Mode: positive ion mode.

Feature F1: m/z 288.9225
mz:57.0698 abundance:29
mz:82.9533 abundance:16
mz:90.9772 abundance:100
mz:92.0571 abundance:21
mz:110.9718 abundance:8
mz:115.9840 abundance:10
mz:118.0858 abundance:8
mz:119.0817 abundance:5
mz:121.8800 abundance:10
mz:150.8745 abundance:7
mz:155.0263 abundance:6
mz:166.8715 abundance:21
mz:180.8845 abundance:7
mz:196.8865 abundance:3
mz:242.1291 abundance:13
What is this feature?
Fragments with one fitting formula: 57.0698 C4H9+.

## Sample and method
Species: Homo sapiens
MS platform: 6545 Q-TOF LC/MS
Study: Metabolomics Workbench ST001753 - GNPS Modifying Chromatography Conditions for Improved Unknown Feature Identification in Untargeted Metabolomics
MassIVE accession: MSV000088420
